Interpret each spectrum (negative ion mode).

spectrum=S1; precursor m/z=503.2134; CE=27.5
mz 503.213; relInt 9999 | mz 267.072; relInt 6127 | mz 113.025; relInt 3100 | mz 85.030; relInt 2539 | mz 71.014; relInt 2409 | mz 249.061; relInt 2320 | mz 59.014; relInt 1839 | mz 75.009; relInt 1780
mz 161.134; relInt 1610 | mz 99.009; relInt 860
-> C23H35O12-; most likely C23H36O12 as [M-H]-. No structure assigned. Confidence 1.00.
Peaks: 503.213 = C23H35O12- (precursor); 249.061 = C9H13O8-; 161.134 = C12H17-; 113.025 = C5H5O3-; 99.009 = C4H3O3-; 85.030 = C4H5O2-; 75.009 = C2H3O3-; 71.014 = C3H3O2-; 59.014 = C2H3O2-

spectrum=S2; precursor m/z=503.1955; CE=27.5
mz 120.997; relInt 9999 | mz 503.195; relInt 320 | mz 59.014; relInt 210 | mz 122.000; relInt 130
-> Ion formula probably C23H35O10S-. Confidence 0.63.
Peaks: 503.195 = C23H35O10S- (precursor); 120.997 = C3H5O3S-
Structure candidates for C23H36O10S [M-H]-, most likely first: 43% Berkeleylactone B, CC1CCCCCCCCCC(OC(=O)CCC(=O)O)C(=O)CC(SCC(O)C(=O)O)C(=O)O1; 57% none of these

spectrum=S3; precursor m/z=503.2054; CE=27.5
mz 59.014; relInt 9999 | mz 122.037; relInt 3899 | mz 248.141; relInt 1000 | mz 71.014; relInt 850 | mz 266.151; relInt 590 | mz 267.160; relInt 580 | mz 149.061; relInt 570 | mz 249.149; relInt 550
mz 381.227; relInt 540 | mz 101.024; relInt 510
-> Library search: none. Formula: undetermined. Small ions: 101.024 C4H5O3-, 71.014 C3H3O2-, 59.014 C2H3O2-.

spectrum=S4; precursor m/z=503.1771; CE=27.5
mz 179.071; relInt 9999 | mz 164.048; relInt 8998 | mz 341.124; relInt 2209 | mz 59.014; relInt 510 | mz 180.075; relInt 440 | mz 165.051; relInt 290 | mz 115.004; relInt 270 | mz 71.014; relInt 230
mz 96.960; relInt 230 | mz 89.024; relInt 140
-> [M-H]- of C22H32O13; a weak lead is C=CCc1cc(OC)c(OC2OC(CO)C(O)C(O)C2O)c(OC2OC(CO)C(O)C(O)C2O)c1 or something close to it. Likely class: Organooxygen compounds. Confidence 0.50.
Peaks: 179.071 = C10H11O3-; 164.048 = C9H8O3-•; 59.014 = C2H3O2-

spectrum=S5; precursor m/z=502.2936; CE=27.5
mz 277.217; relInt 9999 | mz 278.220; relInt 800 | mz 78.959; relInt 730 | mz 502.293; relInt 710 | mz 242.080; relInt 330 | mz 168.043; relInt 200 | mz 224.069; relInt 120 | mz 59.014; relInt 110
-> C25H45NO7P-; most likely C25H46NO7P as [M-H]-. No structure assigned.

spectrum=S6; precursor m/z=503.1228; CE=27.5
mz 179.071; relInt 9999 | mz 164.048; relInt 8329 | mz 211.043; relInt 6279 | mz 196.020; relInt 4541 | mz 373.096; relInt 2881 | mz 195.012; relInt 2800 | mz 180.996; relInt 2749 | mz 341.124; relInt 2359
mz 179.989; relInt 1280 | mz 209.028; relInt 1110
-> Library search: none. Formula: undetermined.

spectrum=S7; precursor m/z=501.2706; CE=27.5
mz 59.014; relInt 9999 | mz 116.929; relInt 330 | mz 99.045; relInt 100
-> Ion formula probably C25H41O10-. Confidence 0.53.
Peaks: 59.014 = C2H3O2-

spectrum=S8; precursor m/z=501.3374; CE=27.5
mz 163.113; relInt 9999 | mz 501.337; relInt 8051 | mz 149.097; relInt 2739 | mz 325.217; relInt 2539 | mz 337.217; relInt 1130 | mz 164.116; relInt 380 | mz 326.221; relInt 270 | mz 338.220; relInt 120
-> [M-H]- of C34H46O3; a weak lead is Cc1cc(Cc2cc(C(C)(C)C)cc(Cc3cc(C)cc(C(C)(C)C)c3O)c2O)c(O)c(C(C)(C)C)c1 or something close to it. Likely class: Benzene and substituted derivatives. Confidence 0.50.
Peaks: 501.337 = C34H45O3- (precursor); 163.113 = C11H15O-; 149.097 = C10H13O-
Structure candidates for C34H46O3 [M-H]-, most likely first: 42% Cc1cc(Cc2cc(C(C)(C)C)cc(Cc3cc(C)cc(C(C)(C)C)c3O)c2O)c(O)c(C(C)(C)C)c1; 29% Cc1cc(C(C)(C)C)cc(Cc2cc(C(C)(C)C)cc(Cc3cc(C(C)(C)C)cc(C)c3O)c2O)c1O; 4% Cc1cc(Cc2ccc(C(C)(C)C)c(Cc3cc(C)cc(C(C)(C)C)c3O)c2O)c(O)c(C(C)(C)C)c1; 25% none of these

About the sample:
Organism listed for the study: Helianthus annuus
Instrument: Q Exactive
Project: Reference metabolome of Helianthus annuus, several tissues, redundant spectra removed
